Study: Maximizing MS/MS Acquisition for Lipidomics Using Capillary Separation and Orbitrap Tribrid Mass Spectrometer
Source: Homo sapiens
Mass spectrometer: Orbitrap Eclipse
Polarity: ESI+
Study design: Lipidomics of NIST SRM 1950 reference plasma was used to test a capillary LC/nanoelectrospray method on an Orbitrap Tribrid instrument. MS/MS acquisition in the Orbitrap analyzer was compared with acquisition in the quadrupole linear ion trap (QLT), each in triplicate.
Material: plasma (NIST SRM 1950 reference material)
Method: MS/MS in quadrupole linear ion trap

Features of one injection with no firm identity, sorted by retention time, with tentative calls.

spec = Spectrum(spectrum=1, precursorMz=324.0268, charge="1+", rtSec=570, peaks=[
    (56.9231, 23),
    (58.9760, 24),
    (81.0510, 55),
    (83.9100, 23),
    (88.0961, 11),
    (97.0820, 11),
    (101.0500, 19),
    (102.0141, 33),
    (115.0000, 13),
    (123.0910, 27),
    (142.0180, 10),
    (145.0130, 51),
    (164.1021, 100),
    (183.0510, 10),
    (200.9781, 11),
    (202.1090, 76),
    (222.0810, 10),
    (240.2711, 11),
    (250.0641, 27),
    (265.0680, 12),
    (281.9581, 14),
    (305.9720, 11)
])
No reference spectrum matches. No formula scored well.

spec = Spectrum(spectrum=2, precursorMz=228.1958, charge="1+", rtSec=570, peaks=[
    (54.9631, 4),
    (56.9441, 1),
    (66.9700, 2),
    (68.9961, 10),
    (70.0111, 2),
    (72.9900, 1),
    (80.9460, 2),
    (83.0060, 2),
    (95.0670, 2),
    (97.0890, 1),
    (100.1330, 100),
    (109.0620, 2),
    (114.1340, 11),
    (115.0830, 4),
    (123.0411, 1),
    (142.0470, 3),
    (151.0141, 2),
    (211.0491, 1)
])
Best ion formula, uncertain: C13H26NO2+. Some main peaks are unassigned, so the spectrum may be mixed.

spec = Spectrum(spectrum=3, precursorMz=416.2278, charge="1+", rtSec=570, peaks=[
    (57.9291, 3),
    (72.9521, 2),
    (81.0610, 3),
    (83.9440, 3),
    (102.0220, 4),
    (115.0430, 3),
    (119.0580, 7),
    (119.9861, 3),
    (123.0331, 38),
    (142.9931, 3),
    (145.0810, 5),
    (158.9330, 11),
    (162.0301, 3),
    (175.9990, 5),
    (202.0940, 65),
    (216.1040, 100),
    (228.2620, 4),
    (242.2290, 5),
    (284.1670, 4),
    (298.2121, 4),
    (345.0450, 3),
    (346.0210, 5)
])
Ion formula C20H34NO8+; adduct and structure open. This scan alone may not settle the call.

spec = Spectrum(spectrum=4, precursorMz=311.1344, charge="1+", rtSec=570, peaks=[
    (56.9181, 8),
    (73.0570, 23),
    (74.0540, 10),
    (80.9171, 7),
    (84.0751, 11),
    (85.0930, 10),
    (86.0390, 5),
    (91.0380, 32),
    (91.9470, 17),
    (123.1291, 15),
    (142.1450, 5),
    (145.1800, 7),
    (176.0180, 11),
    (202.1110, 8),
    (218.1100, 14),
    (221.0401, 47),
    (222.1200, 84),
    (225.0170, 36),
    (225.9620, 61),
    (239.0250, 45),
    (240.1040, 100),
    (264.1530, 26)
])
Likely siloxane background ion. This scan alone may not settle the call.

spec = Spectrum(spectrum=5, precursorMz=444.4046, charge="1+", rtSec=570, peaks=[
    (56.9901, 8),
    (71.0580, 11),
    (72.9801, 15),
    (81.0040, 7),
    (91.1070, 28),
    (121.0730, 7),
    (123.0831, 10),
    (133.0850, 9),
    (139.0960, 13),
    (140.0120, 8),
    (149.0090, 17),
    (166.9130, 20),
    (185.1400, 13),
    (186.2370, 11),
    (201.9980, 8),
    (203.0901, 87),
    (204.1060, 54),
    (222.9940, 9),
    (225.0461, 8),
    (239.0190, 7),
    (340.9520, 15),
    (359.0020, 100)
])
Best ion formula, uncertain: C26H54NO4+. Some main peaks are unassigned, so the spectrum may be mixed.

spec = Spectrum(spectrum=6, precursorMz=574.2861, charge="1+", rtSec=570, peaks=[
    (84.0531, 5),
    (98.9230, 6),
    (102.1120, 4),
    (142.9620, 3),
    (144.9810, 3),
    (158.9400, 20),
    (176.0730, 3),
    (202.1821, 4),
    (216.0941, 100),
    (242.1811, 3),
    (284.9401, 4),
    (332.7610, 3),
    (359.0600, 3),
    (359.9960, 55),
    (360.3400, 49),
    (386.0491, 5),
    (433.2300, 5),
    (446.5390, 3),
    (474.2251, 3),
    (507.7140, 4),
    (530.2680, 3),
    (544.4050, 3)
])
Best ion formula, uncertain: C27H44NO12+. This scan alone may not settle the call.

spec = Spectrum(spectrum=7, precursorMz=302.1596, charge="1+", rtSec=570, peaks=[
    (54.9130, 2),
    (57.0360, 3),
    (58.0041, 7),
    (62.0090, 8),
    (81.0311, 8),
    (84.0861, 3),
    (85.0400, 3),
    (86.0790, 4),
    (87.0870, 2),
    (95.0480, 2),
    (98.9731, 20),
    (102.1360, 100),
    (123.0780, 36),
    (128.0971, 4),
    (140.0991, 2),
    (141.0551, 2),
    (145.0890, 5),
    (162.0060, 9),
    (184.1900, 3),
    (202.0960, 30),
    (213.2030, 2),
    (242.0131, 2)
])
Ion formula C14H24NO6+; adduct and structure open. This scan alone may not settle the call. Some main peaks are unassigned, so the spectrum may be mixed.

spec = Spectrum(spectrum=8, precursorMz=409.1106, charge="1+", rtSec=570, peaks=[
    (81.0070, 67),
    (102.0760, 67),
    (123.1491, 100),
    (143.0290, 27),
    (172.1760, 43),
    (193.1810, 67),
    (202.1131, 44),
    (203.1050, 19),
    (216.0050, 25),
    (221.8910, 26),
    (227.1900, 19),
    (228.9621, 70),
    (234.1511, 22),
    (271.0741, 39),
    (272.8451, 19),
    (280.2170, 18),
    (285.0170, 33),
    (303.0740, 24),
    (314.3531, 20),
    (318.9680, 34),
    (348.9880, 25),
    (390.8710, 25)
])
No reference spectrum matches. No formula scored well.
